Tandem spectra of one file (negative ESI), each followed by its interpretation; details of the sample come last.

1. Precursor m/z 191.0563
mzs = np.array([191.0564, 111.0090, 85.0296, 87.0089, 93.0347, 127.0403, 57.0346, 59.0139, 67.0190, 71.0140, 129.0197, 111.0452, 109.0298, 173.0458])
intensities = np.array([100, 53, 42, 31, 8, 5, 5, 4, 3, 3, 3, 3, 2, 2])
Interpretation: [M-H]- of C7H12O6, probably Quinic acid, O=C(O)C1(O)CC(O)C(O)C(O)C1. Likely class: Organooxygen compounds. CE 27.5.
Chance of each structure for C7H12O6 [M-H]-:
Quinic acid, O=C(O)C1(O)CC(O)C(O)C(O)C1, p=0.82
none of these, p=0.18
Annotated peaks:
191.0564 = C7H11O6- precursor
173.0458 = C7H9O5-
129.0197 = C5H5O4-
127.0403 = C6H7O3-
111.0452 = C6H7O2-
111.0090 = C5H3O3-
109.0298 = C6H5O2-
93.0347 = C6H5O-
87.0089 = C3H3O3-
85.0296 = C4H5O2-
71.0140 = C3H3O2-
67.0190 = C4H3O-
59.0139 = C2H3O2- acetate or sugar cross-ring ion
57.0346 = C3H5O-

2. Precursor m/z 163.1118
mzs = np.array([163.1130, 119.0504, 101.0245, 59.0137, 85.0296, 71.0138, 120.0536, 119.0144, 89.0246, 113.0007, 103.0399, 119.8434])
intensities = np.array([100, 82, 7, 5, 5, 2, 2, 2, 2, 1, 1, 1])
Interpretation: Likely formula C11H16O ([M-H]-, ion C11H15O-). CE 27.5.
Annotated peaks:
163.1130 = C11H15O- precursor
119.0504 = C8H7O-

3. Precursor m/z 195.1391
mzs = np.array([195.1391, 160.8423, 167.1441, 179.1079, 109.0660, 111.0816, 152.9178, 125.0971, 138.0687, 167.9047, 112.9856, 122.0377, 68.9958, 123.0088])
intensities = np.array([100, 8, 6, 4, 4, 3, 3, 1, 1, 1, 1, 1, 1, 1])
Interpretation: Composition C12H19O2-; not identified further. CE 27.5.
Annotated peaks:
195.1391 = C12H19O2- precursor
179.1079 = C11H15O2-
167.1441 = C11H19O-
138.0687 = C8H10O2-•
125.0971 = C8H13O-
111.0816 = C7H11O-
109.0660 = C7H9O-

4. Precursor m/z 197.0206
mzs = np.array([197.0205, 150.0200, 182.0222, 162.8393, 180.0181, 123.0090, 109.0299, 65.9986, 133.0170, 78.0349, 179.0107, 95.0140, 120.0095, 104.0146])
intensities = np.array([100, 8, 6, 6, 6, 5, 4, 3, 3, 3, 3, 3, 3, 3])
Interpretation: Likely formula C7H6N2O5 ([M-H]-, ion C7H5N2O5-). CE 27.5.
Annotated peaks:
197.0205 = C7H5N2O5- precursor
180.0181 = C7H4N2O4-•
109.0299 = C6H5O2-
95.0140 = C5H3O2-
78.0349 = C5H4N-
65.9986 = C3NO-

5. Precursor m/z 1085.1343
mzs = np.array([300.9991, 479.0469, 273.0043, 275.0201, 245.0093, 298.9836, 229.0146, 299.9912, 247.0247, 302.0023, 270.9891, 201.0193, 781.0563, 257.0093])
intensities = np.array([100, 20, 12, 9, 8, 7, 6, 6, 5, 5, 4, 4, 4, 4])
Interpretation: Likely formula C46H38O31 ([M-H]-, ion C46H37O31-). Likely class: Tannins. CE 27.5.
Chance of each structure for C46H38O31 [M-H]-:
O=C(OC1OC2COC(=O)c3cc(O)c(O)c(O)c3-c3c(cc(O)c(O)c3O)C(=O)OC3C2OC(=O)C24CC5OCC(O)C5OC2C(O)(O)C(O)(O)C2(O)Oc5c(cc(c(O)c5O)C(=O)OC13)C42)c1ccc(O)c(O)c1O, p=0.14
O=C1OC2C(OC(=O)c3cc(O)c(O)c(O)c3)OC3COC(=O)c4cc(O)c(O)c(O)c4-c4c(cc(O)c(O)c4O)C(=O)OC2C3OC(=O)C23CC4(O)OC5(OCC(O)C5O)C2OC2(O)C3C3C1=CC(O)=C(O)C3OC42O, p=0.12
none of these, p=0.74
Annotated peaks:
781.0563 = C34H21O22-
479.0469 = C20H15O14-
275.0201 = C13H7O7-
247.0247 = C12H7O6-

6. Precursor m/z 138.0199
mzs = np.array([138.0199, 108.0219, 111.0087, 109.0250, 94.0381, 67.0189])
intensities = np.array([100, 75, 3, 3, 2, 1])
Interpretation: Formula candidates: C6H4NO3- (score 0.87, explains 80%). The first would be C6H5NO3 as [M-H]-. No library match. CE 27.5.

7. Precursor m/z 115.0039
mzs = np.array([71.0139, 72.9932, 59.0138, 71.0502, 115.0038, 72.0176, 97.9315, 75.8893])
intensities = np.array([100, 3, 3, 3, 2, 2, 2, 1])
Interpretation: [M-H]- of C4H4O4, probably Fumaric acid, O=C(O)C=CC(=O)O. CE 27.5.
Chance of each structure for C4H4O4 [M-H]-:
Fumaric acid, O=C(O)C=CC(=O)O, p=0.81
none of these, p=0.19
Annotated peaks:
115.0038 = C4H3O4- precursor
71.0139 = C3H3O2-

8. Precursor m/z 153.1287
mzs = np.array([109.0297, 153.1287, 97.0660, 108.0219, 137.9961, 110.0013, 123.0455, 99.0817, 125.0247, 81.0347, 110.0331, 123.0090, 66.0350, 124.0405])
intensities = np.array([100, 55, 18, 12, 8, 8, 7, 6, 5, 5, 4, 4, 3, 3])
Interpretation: Likely formula C10H18O ([M-H]-, ion C10H17O-). Some main peaks are unassigned, so the spectrum may be mixed. CE 27.5.

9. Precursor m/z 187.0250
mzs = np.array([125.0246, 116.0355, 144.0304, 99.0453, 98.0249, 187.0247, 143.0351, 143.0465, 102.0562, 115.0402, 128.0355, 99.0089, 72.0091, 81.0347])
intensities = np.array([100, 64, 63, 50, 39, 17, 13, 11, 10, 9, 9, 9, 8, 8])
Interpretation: Likely formula C7H8O6 ([M-H]-, ion C7H7O6-). CE 27.5.

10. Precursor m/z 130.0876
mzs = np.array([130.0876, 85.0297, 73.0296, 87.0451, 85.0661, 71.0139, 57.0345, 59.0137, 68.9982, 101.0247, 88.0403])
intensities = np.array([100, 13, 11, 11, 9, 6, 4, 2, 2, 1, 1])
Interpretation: Ion formula probably C6H12NO2-. This spectrum alone may not be enough to confirm it. CE 27.5.
Annotated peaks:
130.0876 = C6H12NO2- precursor
88.0403 = C3H6NO2-
87.0451 = C4H7O2-
85.0661 = C5H9O-
85.0297 = C4H5O2-
73.0296 = C3H5O2-
71.0139 = C3H3O2-
68.9982 = C3HO2-
59.0137 = C2H3O2-
57.0345 = C3H5O-

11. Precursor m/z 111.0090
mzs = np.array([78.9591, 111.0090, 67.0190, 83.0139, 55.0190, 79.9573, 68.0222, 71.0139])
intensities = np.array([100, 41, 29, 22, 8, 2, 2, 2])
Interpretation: Likely formula C5H4O3 ([M-H]-, ion C5H3O3-). Some main peaks are unassigned, so the spectrum may be mixed. CE 27.5.

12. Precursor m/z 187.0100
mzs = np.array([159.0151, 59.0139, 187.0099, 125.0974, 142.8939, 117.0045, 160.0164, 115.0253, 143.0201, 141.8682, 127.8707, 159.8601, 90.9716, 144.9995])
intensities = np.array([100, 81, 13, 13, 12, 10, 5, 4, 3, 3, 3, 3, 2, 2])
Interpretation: Mass differences fit CO to 159.0151. Formula: undetermined. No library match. CE 27.5.

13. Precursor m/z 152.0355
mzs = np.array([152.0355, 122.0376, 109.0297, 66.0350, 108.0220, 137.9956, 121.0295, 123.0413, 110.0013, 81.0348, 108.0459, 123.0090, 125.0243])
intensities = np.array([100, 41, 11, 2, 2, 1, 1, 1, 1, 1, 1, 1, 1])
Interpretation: Composition C7H6NO3-; not identified further. CE 27.5.

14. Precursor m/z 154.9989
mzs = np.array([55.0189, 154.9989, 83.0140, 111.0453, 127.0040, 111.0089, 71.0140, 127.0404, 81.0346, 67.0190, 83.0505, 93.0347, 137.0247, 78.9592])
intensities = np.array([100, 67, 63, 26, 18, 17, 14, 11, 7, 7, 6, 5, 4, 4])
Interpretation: Ion formula probably C6H3O5-. This spectrum alone may not be enough to confirm it. CE 27.5.
Annotated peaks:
154.9989 = C6H3O5- precursor
127.0040 = C5H3O4-
111.0089 = C5H3O3-
83.0140 = C4H3O2-
71.0140 = C3H3O2-
67.0190 = C4H3O-
55.0189 = C3H3O-

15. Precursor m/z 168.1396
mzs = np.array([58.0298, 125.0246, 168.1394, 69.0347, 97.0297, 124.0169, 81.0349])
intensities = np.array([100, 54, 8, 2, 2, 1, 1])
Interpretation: Low-mass fragments fit 58.0298 C2H4NO-. Formula: undetermined. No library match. CE 27.5.

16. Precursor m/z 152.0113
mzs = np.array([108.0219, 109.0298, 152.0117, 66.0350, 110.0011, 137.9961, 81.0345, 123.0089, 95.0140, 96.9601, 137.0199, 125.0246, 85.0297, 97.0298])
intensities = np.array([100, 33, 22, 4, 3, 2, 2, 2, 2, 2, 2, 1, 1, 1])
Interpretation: Mass differences fit CO2 to 108.0219. Formula: undetermined. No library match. CE 27.5.

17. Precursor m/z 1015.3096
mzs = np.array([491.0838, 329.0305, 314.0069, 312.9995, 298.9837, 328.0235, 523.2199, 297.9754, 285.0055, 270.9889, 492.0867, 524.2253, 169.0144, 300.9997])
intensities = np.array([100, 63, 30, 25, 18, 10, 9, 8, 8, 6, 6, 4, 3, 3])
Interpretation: Ion formula probably C48H55O24-. CE 27.5.
Annotated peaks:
491.0838 = C22H19O13-
329.0305 = C16H9O8-

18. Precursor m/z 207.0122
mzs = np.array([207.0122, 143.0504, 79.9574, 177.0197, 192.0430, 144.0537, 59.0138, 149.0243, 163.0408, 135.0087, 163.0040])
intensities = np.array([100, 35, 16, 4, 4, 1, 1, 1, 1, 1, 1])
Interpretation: Tentatively 2-Naphthalenesulfonic acid, O=S(=O)(O)c1ccc2ccccc2c1 (C10H8O3S, [M-H]-). CE 27.5.
Chance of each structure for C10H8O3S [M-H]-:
2-Naphthalenesulfonic acid, O=S(=O)(O)c1ccc2ccccc2c1, p=0.58
1-naphthalenesulfonate, O=S(=O)(O)c1cccc2ccccc12, p=0.20
none of these, p=0.22
Annotated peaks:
207.0122 = C10H7O3S- precursor
143.0504 = C10H7O-

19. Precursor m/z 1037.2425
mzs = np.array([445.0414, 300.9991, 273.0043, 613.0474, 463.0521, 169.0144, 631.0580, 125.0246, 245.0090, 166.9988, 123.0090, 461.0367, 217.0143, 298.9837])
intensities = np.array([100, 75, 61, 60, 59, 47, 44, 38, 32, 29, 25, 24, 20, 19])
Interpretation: Low-mass fragments fit 125.0246 C6H5O3-. Formula: undetermined. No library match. CE 27.5.

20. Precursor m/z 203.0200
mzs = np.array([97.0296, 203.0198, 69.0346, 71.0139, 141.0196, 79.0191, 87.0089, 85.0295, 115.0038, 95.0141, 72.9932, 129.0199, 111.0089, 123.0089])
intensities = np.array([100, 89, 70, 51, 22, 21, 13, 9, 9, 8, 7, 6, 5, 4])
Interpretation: Tentatively Daucic acid, O=C(O)C1=CC(O)C(O)C(C(=O)O)O1 (C7H8O7, [M-H]-). CE 27.5.
Chance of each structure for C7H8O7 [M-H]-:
Daucic acid, O=C(O)C1=CC(O)C(O)C(C(=O)O)O1, p=0.62
O=C(O)CC(O)C1OC(=O)C(O)=C1O, p=0.04
none of these, p=0.34
Annotated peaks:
203.0198 = C7H7O7- precursor
141.0196 = C6H5O4-
129.0199 = C5H5O4-
115.0038 = C4H3O4-
111.0089 = C5H3O3-
97.0296 = C5H5O2-
95.0141 = C5H3O2-
87.0089 = C3H3O3-
85.0295 = C4H5O2-
79.0191 = C5H3O-
72.9932 = C2HO3-
71.0139 = C3H3O2-
69.0346 = C4H5O-

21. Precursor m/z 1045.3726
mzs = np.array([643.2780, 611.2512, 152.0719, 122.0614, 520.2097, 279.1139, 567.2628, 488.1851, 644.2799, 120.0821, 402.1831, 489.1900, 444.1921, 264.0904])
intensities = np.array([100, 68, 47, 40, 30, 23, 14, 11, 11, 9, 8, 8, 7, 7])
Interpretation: Low-mass fragments fit 152.0719 C8H10NO2-, 122.0614 C7H8NO-, 120.0821 C8H10N-. Formula: undetermined. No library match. CE 27.5.

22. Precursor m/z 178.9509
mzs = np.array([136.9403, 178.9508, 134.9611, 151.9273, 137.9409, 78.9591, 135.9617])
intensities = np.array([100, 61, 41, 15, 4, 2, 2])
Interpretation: Likely inorganic or metal-containing ion. CE 27.5.

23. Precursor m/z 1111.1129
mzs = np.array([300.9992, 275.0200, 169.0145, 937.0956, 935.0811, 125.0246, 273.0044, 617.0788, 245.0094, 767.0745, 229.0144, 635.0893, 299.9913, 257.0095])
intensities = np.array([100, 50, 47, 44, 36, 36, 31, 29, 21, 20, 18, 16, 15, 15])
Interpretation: Mass differences fit C6H8O6 to 935.0811. Low-mass fragments fit 125.0246 C6H5O3-. Formula: undetermined. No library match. CE 27.5.

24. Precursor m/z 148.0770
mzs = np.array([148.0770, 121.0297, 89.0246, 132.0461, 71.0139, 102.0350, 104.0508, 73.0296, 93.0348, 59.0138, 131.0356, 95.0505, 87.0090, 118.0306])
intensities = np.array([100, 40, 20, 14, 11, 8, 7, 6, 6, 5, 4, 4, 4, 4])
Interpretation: Ion formula probably C9H10NO-. CE 27.5.

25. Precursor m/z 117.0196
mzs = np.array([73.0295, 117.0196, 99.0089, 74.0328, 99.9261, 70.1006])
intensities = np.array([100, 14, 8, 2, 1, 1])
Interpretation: [M-H]- of C4H6O4, probably Succinic acid, O=C(O)CCC(=O)O. CE 27.5.
Chance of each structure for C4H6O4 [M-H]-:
Succinic acid, O=C(O)CCC(=O)O, p=0.73
none of these, p=0.27
Annotated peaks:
117.0196 = C4H5O4- precursor
99.0089 = C4H3O3-
73.0295 = C3H5O2-

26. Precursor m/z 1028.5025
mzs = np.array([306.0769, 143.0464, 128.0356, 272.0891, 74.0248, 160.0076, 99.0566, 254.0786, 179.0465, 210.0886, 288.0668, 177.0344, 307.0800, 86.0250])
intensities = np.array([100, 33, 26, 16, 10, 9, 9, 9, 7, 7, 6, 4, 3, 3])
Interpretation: Low-mass fragments fit 143.0464 C5H7N2O3-, 128.0356 C5H6NO3-, 99.0566 C4H7N2O-, 74.0248 C2H4NO2-. Formula: undetermined. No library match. CE 27.5.

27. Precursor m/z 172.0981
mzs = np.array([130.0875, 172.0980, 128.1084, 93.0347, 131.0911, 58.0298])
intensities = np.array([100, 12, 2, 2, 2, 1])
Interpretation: Tentatively N-acetyl-l-leucine, CC(=O)NC(CC(C)C)C(=O)O or a related isomer (C8H15NO3, [M-H]-). Likely class: Carboxylic acids and derivatives. CE 27.5.
Chance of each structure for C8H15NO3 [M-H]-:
N-acetyl-l-leucine, CC(=O)NC(CC(C)C)C(=O)O, p=0.52
N-Acetyl-allo-isoleucine, CCC(C)C(NC(C)=O)C(=O)O, p=0.19
none of these, p=0.29
Annotated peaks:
172.0980 = C8H14NO3- precursor
130.0875 = C6H12NO2-

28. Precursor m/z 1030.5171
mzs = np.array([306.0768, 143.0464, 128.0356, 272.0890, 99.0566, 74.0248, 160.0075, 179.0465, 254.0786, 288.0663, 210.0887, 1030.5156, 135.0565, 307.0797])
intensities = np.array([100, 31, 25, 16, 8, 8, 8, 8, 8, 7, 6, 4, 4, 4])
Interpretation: Low-mass fragments fit 143.0464 C5H7N2O3-, 128.0356 C5H6NO3-, 99.0566 C4H7N2O-, 74.0248 C2H4NO2-. Formula: undetermined. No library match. CE 27.5.

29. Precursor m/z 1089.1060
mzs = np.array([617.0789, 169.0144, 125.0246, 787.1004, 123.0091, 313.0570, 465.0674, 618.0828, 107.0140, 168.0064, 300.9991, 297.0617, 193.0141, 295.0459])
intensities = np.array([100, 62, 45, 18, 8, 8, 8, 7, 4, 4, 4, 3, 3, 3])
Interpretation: Ion formula probably C48H33O30-. Likely class: Tannins. CE 27.5.
Annotated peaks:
617.0789 = C27H21O17-
465.0674 = C20H17O13-
313.0570 = C13H13O9-
169.0144 = C7H5O5-
125.0246 = C6H5O3-

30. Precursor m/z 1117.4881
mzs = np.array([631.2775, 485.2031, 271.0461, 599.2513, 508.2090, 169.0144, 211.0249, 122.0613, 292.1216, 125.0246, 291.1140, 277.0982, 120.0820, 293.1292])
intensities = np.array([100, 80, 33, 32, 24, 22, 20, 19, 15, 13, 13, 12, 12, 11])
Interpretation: Low-mass fragments fit 125.0246 C6H5O3-, 122.0613 C7H8NO-, 120.0820 C8H10N-. Formula: undetermined. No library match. CE 27.5.

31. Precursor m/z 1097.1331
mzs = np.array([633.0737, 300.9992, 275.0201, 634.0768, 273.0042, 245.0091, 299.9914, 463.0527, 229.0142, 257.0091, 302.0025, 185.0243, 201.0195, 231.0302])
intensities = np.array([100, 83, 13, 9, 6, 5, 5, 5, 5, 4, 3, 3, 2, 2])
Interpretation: Tentatively CC12c3c4cc(O)c(O)c3OC3(O)C5(O)CC1(C(=O)OC1C6COC(=O)c7cc(O)c(O)c(O)c7-c7c(cc(O)c(O)c7O)C(=O)OC1C(OC4=O)C(OC(=O)c1cc(O)c(O)c(O)c1)O6)C(OC32O)C1(OCC(O)C1O)O5 or a related isomer (C47H38O31, [M-H]-). Likely class: Tannins. CE 27.5.
Chance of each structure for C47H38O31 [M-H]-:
CC12c3c4cc(O)c(O)c3OC3(O)C5(O)CC1(C(=O)OC1C6COC(=O)c7cc(O)c(O)c(O)c7-c7c(cc(O)c(O)c7O)C(=O)OC1C(OC4=O)C(OC(=O)c1cc(O)c(O)c(O)c1)O6)C(OC32O)C1(OCC(O)C1O)O5, p=0.32
none of these, p=0.68
Annotated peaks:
633.0737 = C27H21O18-
463.0527 = C20H15O13-
275.0201 = C13H7O7-

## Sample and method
Species named by the depositors: Punica granatum
MS platform: Q Exactive
Project: Reference metabolome of Punica granatum, several tissues, redundant spectra removed
